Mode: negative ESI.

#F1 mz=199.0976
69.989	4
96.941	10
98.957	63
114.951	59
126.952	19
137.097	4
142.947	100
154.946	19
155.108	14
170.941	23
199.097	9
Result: Ion formula probably C10H15O4-. Much of the strong signal is not assigned to this ion.

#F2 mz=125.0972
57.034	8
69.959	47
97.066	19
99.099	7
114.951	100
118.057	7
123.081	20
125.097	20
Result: Neutral losses: C2H4 to 97.066. No confident formula. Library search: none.

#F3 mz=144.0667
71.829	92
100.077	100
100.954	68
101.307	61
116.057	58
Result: Ion C6H10NO3-, likely [M-H]- of C6H11NO3; structure open. Much of the strong signal is not assigned to this ion.

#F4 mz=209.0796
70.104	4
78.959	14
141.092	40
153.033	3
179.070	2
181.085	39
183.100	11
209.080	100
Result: Neutral losses: CO to 181.085. No confident formula. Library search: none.

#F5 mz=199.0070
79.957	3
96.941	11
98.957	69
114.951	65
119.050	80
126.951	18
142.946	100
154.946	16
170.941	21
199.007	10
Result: Ion C8H7O4S-, likely [M-H]- of C8H8O4S; structure open. Much of the strong signal is not assigned to this ion.

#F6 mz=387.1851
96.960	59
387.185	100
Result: Formula candidates: C19H31O6S- (61% of fragment height). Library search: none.

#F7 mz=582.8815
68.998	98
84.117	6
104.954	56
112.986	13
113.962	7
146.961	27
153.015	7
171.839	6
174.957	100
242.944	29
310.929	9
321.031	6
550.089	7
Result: Reads as inorganic or metal-containing ion. Estimated probability 0.65.

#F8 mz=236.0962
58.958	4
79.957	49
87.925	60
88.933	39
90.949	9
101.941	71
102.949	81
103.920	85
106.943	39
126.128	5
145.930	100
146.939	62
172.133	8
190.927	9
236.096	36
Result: Ion formula probably C9H18NO4S-. Much of the strong signal is not assigned to this ion.

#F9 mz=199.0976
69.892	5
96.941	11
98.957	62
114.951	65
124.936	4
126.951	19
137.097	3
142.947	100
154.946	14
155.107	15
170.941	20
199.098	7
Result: Ion formula probably C10H15O4-. Much of the strong signal is not assigned to this ion.

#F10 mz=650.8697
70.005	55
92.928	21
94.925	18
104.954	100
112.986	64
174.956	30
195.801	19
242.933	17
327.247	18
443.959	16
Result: Reads as inorganic or metal-containing ion. Estimated probability 0.65.

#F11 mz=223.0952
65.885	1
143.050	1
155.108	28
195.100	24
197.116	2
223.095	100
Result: Neutral losses: CO to 195.100. No confident formula. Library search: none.

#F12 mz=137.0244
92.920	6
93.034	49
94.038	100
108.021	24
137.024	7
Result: Neutral losses: CO2 to 93.034. No confident formula. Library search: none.

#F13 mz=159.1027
86.994	4
102.989	23
113.097	100 "C7H13O-"
115.076	19 "C6H11O2-"
130.984	41
159.103	61 "C8H15O3- (precursor)"
Result: Ion formula probably C8H15O3-. Estimated probability 0.80.

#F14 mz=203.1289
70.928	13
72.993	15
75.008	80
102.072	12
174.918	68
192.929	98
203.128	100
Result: Ion C10H19O4-, likely [M-H]- of C10H20O4; structure open.

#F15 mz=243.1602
59.013	64 "C2H3O2-"
71.050	8 "C4H7O-"
99.082	10 "C6H11O-"
113.097	11 "C7H13O-"
127.113	7 "C8H15O-"
133.008	5
146.961	22
174.956	18
181.160	5 "C12H21O-"
199.170	5 "C12H23O2-"
243.160	100 "C13H23O4- (precursor)"
Result: Ion C13H23O4-, likely [M-H]- of C13H24O4; structure open. Estimated probability 0.88.
